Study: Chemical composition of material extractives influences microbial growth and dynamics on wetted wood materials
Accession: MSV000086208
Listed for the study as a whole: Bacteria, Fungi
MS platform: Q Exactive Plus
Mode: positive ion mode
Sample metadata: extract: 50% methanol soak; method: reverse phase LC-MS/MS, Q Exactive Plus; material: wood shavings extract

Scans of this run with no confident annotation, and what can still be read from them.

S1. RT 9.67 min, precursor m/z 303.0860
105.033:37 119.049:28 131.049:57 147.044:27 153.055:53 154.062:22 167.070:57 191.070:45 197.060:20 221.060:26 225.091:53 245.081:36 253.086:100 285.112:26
C16H15O6+; most likely C16H14O6 as [M+H]+. No structure assigned. Estimated probability 0.85.
Possible structures for C16H14O6 [M+H]+ (probability): 0.12 Hematoxylin, Oc1cc2c(cc1O)C1c3ccc(O)c(O)c3OCC1(O)C2 | 0.05 Nanaomycin A, CC1OC(CC(=O)O)CC2=C1C(=O)c1c(O)cccc1C2=O | 0.04 4'-Methoxy-2',3,7-trihydroxyisoflavanone, COc1ccc(C2(O)COc3cc(O)ccc3C2=O)c(O)c1 | 0.04 Oc1ccc2c(c1)OCC21Cc2cc(O)c(O)cc2C(O)O1 | 0.03 Pterocarpadiol B, COc1ccc2c(c1)OC1C3(O)C=CC(=O)C=C3OCC21O | 0.72 none of these
Peaks: 105.033 C7H5O+ | 119.049 C8H7O+ | 131.049 C9H7O+ | 147.044 C9H7O2+ | 153.055 C8H9O3+ | 167.070 C9H11O3+ | 191.070 C11H11O3+ | 197.060 C13H9O2+ | 221.060 C15H9O2+ | 225.091 C15H13O2+ | 245.081 C14H13O4+

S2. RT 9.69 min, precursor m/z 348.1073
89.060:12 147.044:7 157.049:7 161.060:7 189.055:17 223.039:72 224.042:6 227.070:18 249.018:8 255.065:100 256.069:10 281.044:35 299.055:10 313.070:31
Tentative composition C17H18NO7+. Estimated probability 0.79.
Peaks: 89.060 C4H9O2+ | 147.044 C9H7O2+ | 157.049 C7H9O4+ | 161.060 C10H9O2+ | 189.055 C11H9O3+ | 227.070 C14H11O3+ | 255.065 C15H11O4+ | 281.044 C16H9O5+ | 299.055 C16H11O6+ | 313.070 C17H13O6+

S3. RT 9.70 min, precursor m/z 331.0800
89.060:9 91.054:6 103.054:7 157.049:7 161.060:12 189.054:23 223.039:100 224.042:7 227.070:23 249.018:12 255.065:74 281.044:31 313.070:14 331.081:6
Tentative composition C17H15O7+. Estimated probability 0.83.
Peaks: 91.054 C7H7+ | 103.054 C8H7+ | 157.049 C7H9O4+ | 161.060 C10H9O2+ | 189.054 C11H9O3+ | 227.070 C14H11O3+ | 255.065 C15H11O4+ | 281.044 C16H9O5+ | 313.070 C17H13O6+ | 331.081 C17H15O7+ precursor

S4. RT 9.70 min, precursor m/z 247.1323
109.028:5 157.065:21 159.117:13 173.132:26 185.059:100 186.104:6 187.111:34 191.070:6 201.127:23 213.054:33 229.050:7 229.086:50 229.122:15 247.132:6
C15H19O3+; most likely C15H18O3 as [M+H]+. No structure assigned. Estimated probability 0.83.
Peaks: 109.028 C6H5O2+ | 157.065 C11H9O+ | 159.117 C12H15+ | 173.132 C13H17+ | 185.059 C12H9O2+ | 187.111 C13H15O+ | 191.070 C11H11O3+ | 201.127 C14H17O+ | 229.122 C15H17O2+ | 247.132 C15H19O3+ precursor

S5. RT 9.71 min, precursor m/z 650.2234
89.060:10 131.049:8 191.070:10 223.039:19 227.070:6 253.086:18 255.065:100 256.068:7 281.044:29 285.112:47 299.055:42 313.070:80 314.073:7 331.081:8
Tentative composition C34H36NO12+. Another ion of the same compound would help confirm this. Estimated probability 0.53.
Peaks: 89.060 C4H9O2+ | 131.049 C9H7O+ | 191.070 C11H11O3+ | 227.070 C14H11O3+ | 253.086 C16H13O3+ | 255.065 C15H11O4+ | 281.044 C16H9O5+ | 285.112 C17H17O4+ | 299.055 C16H11O6+ | 313.070 C17H13O6+ | 331.081 C17H15O7+

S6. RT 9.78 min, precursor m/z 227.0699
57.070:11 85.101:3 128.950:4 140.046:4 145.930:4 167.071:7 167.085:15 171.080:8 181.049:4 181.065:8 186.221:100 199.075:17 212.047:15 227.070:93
Tentative composition C14H11O3+.

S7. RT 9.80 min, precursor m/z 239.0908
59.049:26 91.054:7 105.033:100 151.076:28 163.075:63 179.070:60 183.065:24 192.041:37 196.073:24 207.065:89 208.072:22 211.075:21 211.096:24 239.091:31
Tentative composition C10H16NaO5+. Another ion of the same compound would help confirm this. Estimated probability 0.84.
Peaks: 59.049 C3H7O+ | 91.054 C7H7+ | 105.033 C7H5O+ | 151.076 C9H11O2+ | 163.075 C10H11O2+ | 179.070 C10H11O3+ | 207.065 C9H12NaO4+ | 211.096 C9H16NaO4+ | 239.091 C10H16NaO5+ precursor

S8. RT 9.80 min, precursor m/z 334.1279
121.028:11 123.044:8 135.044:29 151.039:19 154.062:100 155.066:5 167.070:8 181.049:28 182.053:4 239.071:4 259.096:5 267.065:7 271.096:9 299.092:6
Tentative composition C17H20NO6+. Estimated probability 0.54.
Peaks: 121.028 C7H5O2+ | 123.044 C7H7O2+ | 135.044 C8H7O2+ | 151.039 C8H7O3+ | 167.070 C9H11O3+ | 181.049 C9H9O4+ | 259.096 C15H15O4+ | 267.065 C16H11O4+ | 271.096 C16H15O4+ | 299.092 C17H15O5+

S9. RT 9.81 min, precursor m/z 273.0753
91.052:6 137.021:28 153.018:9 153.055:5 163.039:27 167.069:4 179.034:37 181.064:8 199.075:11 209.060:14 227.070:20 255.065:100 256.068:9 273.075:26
C15H13O5+; most likely C15H12O5 as [M+H]+. No structure assigned. Estimated probability 0.83.
Peaks: 137.021 C7H5O3+ | 153.018 C7H5O4+ | 153.055 C8H9O3+ | 163.039 C9H7O3+ | 179.034 C9H7O4+ | 181.064 C13H9O+ | 199.075 C13H11O2+ | 209.060 C14H9O2+ | 227.070 C14H11O3+ | 255.065 C15H11O4+ | 273.075 C15H13O5+ precursor

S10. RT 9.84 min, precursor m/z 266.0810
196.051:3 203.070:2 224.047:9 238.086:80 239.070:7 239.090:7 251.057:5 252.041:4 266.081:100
Tentative composition C16H12NO3+. Estimated probability 0.61.
Peaks: 238.086 C15H12NO2+ | 239.070 C15H11O3+ | 266.081 C16H12NO3+ precursor

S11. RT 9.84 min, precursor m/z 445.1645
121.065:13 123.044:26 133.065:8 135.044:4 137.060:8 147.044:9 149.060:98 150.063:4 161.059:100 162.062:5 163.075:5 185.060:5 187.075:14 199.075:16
Tentative composition C27H25O6+. Estimated probability 0.57.
Possible structures for C27H24O6 [M+H]+ (probability): 0.13 c1c2c(cc3c1OCO3)CCc1cc3c(cc1CCc1cc4c(cc1CC2)OCO4)OCO3 | 0.87 none of these
Peaks: 121.065 C8H9O+ | 123.044 C7H7O2+ | 133.065 C9H9O+ | 135.044 C8H7O2+ | 137.060 C8H9O2+ | 147.044 C9H7O2+ | 149.060 C9H9O2+ | 161.059 C10H9O2+ | 163.075 C10H11O2+ | 185.060 C12H9O2+ | 187.075 C12H11O2+ | 199.075 C13H11O2+

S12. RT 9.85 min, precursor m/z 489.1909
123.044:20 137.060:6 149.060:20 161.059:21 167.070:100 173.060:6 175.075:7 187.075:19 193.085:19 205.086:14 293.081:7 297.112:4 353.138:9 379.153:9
Tentative composition C29H29O7+. A better scan would help confirm this. Estimated probability 0.72.
Peaks: 123.044 C7H7O2+ | 137.060 C8H9O2+ | 149.060 C9H9O2+ | 161.059 C10H9O2+ | 167.070 C9H11O3+ | 173.060 C11H9O2+ | 175.075 C11H11O2+ | 187.075 C12H11O2+ | 193.085 C11H13O3+ | 205.086 C12H13O3+ | 293.081 C18H13O4+ | 353.138 C21H21O5+ | 379.153 C23H23O5+

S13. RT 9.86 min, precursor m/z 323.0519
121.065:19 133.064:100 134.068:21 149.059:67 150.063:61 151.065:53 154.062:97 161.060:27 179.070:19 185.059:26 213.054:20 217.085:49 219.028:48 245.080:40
Tentative composition C16H12NaO6+. Another ion of the same compound would help confirm this.

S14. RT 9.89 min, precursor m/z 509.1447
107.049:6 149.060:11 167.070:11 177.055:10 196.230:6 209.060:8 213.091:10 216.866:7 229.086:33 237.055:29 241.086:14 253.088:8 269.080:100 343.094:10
Tentative composition C27H25O10+. A better scan would help confirm this. Estimated probability 0.80.
Peaks: 107.049 C7H7O+ | 149.060 C9H9O2+ | 167.070 C9H11O3+ | 177.055 C10H9O3+ | 209.060 C14H9O2+ | 213.091 C14H13O2+ | 229.086 C14H13O3+ | 237.055 C15H9O3+ | 241.086 C15H13O3+ | 253.088 C16H13O3+ | 269.080 C16H13O4+ | 343.094 C22H15O4+

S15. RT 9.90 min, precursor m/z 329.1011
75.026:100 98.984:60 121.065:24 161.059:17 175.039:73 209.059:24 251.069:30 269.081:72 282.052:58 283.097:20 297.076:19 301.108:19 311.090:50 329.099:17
Tentative composition C18H17O6+. Estimated probability 0.85.
Possible structures for C18H16O6 [M+H]+ (probability): 0.31 Frenolicin B, CCCC1OC2CC(=O)OC2C2=C1C(=O)c1c(O)cccc1C2=O | 0.05 COc1c(C)ccc2c1C(=O)C1=C(C2=O)C(C)OC2CC(=O)OC12 | 0.64 none of these
Peaks: 121.065 C8H9O+ | 161.059 C10H9O2+ | 175.039 C10H7O3+ | 209.059 C14H9O2+ | 251.069 C16H11O3+ | 269.081 C16H13O4+ | 283.097 C17H15O4+ | 297.076 C17H13O5+ | 301.108 C17H17O5+ | 311.090 C18H15O5+ | 329.099 C18H17O6+ precursor

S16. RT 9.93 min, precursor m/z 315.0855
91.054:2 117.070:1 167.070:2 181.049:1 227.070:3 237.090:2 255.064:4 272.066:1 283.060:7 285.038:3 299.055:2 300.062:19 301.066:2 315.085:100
[M+H]+ of C17H14O6; probably Odoratin, COc1ccc(-c2coc3cc(O)c(OC)cc3c2=O)cc1O or a near isomer. Estimated probability 0.83.
Possible structures for C17H14O6 [M+H]+ (probability): 0.21 7,3'-Di-O-methylorobol, COc1cc(O)c2c(=O)c(-c3ccc(O)c(OC)c3)coc2c1 | 0.08 Odoratin, COc1ccc(-c2coc3cc(O)c(OC)cc3c2=O)cc1O | 0.71 none of these
Peaks: 91.054 C7H7+ | 117.070 C9H9+ | 167.070 C9H11O3+ | 181.049 C9H9O4+ | 227.070 C14H11O3+ | 237.090 C16H13O2+ | 255.064 C15H11O4+ | 283.060 C16H11O5+ | 285.038 C15H9O6+ | 299.055 C16H11O6+ | 315.085 C17H15O6+ precursor

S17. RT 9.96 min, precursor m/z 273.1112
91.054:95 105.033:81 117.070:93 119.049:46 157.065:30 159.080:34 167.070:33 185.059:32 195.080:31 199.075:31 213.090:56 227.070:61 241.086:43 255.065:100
Tentative composition C16H17O4+. A better scan would help confirm this. Estimated probability 0.71.
Peaks: 91.054 C7H7+ | 105.033 C7H5O+ | 117.070 C9H9+ | 119.049 C8H7O+ | 157.065 C11H9O+ | 159.080 C11H11O+ | 167.070 C9H11O3+ | 185.059 C12H9O2+ | 195.080 C14H11O+ | 199.075 C13H11O2+ | 213.090 C14H13O2+ | 227.070 C14H11O3+ | 241.086 C15H13O3+

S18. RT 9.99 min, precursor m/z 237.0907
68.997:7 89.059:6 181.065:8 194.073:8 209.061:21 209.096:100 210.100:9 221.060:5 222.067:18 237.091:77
Tentative composition C16H13O2+. Estimated probability 0.70.
Peaks: 68.997 C3HO2+ | 181.065 C13H9O+ | 209.061 C14H9O2+ | 209.096 C15H13O+ | 221.060 C15H9O2+ | 237.091 C16H13O2+ precursor

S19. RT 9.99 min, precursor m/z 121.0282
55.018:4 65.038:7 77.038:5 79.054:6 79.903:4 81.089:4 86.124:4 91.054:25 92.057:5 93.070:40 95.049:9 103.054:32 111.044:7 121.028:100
The ion is C7H5O2+. A better scan would help confirm this.

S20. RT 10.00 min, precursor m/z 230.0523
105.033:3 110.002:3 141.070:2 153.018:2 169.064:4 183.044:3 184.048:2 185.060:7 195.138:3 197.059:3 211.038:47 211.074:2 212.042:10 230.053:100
Tentative composition C13H9O4+. The selected precursor is its M+1 isotope peak. Estimated probability 0.61.

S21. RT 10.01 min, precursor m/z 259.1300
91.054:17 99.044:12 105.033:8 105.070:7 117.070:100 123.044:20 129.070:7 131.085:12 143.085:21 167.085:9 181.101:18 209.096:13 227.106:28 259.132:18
Tentative composition C16H19O3+. Estimated probability 0.84.
Peaks: 91.054 C7H7+ | 99.044 C5H7O2+ | 105.033 C7H5O+ | 105.070 C8H9+ | 117.070 C9H9+ | 123.044 C7H7O2+ | 129.070 C10H9+ | 131.085 C10H11+ | 143.085 C11H11+ | 167.085 C13H11+ | 181.101 C14H13+ | 209.096 C15H13O+ | 227.106 C15H15O2+ | 259.132 C16H19O3+ precursor

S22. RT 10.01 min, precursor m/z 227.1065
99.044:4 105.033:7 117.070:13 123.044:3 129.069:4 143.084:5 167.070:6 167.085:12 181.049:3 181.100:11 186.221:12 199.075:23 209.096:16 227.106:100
Tentative composition C15H15O2+. Estimated probability 0.85.
Peaks: 99.044 C5H7O2+ | 105.033 C7H5O+ | 117.070 C9H9+ | 123.044 C7H7O2+ | 129.069 C10H9+ | 143.084 C11H11+ | 167.085 C13H11+ | 181.100 C14H13+ | 199.075 C13H11O2+ | 209.096 C15H13O+ | 227.106 C15H15O2+ precursor

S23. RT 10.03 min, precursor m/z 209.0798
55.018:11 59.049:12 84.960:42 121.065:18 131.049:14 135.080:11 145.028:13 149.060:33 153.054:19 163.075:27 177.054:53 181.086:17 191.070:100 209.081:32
Tentatively Sinapaldehyde, COc1cc(C=CC=O)cc(OC)c1O (C11H12O4, [M+H]+). A better scan would help confirm this. Estimated probability 0.68.
Possible structures for C11H12O4 [M+H]+ (probability): 0.68 Sinapaldehyde, COc1cc(C=CC=O)cc(OC)c1O | 0.32 none of these
Peaks: 55.018 C3H3O+ | 59.049 C3H7O+ | 121.065 C8H9O+ | 131.049 C9H7O+ | 135.080 C9H11O+ | 145.028 C9H5O2+ | 149.060 C9H9O2+ | 153.054 C8H9O3+ | 163.075 C10H11O2+ | 177.054 C10H9O3+ | 181.086 C10H13O3+ | 191.070 C11H11O3+ | 209.081 C11H13O4+ precursor

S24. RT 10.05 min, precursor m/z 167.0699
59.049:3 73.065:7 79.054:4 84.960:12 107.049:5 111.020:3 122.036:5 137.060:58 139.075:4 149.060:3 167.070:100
C9H11O3+; most likely C9H10O3 as [M+H]+. No structure assigned. Estimated probability 0.86.
Peaks: 59.049 C3H7O+ | 79.054 C6H7+ | 107.049 C7H7O+ | 137.060 C8H9O2+ | 139.075 C8H11O2+ | 149.060 C9H9O2+ | 167.070 C9H11O3+ precursor

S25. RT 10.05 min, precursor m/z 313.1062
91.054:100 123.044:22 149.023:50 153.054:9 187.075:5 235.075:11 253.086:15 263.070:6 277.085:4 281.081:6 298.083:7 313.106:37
Tentative composition C18H17O5+. Estimated probability 0.65.
Peaks: 91.054 C7H7+ | 123.044 C7H7O2+ | 149.023 C8H5O3+ | 153.054 C8H9O3+ | 187.075 C12H11O2+ | 235.075 C16H11O2+ | 253.086 C16H13O3+ | 263.070 C17H11O3+ | 277.085 C18H13O3+ | 281.081 C17H13O4+ | 313.106 C18H17O5+ precursor

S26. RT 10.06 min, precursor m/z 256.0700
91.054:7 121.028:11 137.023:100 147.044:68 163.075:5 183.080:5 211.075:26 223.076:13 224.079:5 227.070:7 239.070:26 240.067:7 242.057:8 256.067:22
Probably not a sample metabolite as such: calcium adduct ion, CaC9H16N2O4+. Estimated probability 0.76.

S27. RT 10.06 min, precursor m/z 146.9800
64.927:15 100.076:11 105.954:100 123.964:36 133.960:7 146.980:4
Reads as inorganic or metal-containing ion. Estimated probability 0.80.

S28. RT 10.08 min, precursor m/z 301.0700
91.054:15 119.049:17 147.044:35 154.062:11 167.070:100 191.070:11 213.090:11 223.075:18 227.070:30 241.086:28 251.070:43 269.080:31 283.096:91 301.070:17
Tentative composition C16H13O6+.

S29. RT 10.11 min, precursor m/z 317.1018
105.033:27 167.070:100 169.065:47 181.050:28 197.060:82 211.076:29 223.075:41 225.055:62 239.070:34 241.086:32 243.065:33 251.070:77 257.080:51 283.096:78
Tentative composition C17H17O6+. Estimated probability 0.78.
Peaks: 105.033 C7H5O+ | 167.070 C9H11O3+ | 169.065 C12H9O+ | 181.050 C9H9O4+ | 197.060 C13H9O2+ | 211.076 C14H11O2+ | 223.075 C15H11O2+ | 225.055 C14H9O3+ | 239.070 C15H11O3+ | 241.086 C15H13O3+ | 243.065 C14H11O4+ | 251.070 C16H11O3+ | 257.080 C15H13O4+
